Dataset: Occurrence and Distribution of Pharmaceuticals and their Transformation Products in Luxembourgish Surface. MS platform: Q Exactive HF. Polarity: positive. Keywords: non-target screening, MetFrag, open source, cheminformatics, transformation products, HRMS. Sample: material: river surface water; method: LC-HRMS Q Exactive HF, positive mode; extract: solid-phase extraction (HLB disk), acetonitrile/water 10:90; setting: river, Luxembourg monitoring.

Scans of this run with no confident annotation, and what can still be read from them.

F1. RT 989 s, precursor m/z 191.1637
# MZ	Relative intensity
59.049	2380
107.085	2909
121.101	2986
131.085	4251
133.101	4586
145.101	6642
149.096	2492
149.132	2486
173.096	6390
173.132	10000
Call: Best ion formula, uncertain: C10H23O3+. A better scan would help confirm this.

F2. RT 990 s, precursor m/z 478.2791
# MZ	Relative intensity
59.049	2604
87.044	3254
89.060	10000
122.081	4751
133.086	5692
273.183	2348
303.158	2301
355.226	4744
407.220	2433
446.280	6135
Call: Best ion formula, uncertain: C26H40NO7+. Another ion of the same compound would help confirm this.
Peak formulas, by exact mass: 59.049 C3H7O+; 87.044 C4H7O2+; 273.183 C18H25O2+; 303.158 C18H23O4+ (loss of C8H17NO3); 355.226 C23H31O3+ (loss of C3H9NO4); 407.220 C26H31O4+ (loss of H9NO3)

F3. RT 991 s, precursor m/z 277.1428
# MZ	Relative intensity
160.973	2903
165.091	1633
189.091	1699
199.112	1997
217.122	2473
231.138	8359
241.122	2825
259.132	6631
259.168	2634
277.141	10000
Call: Ion C16H21O4+, likely [M+H]+ of C16H20O4; structure open.
Peak formulas, by exact mass: 165.091 C10H13O2+ (loss of C6H8O2); 189.091 C12H13O2+ (loss of C4H8O2); 199.112 C14H15O+ (loss of C2H6O3); 217.122 C14H17O2+ (loss of C2H4O2); 231.138 C15H19O2+ (loss of CH2O2); 241.122 C16H17O2+ (loss of 2 H2O); 259.132 C16H19O3+ (loss of H2O); 277.141 precursor
Structure candidates, most likely first: 21% CC1=C(C)C(=O)C(CCC2(C)CCC(=O)O2)=C(C)C1=O as [M+H]+; 16% CC(=CCC1=C(C)C(=O)C(C)=C(C)C1=O)CCC(=O)O as [M+H]+; 7% Tocopheronic acid, CC1=C(C)C(=O)C(CCC(C)(O)CCC(=O)O)=C(C)C1=O as [M+H-H2O]+; 56% not listed
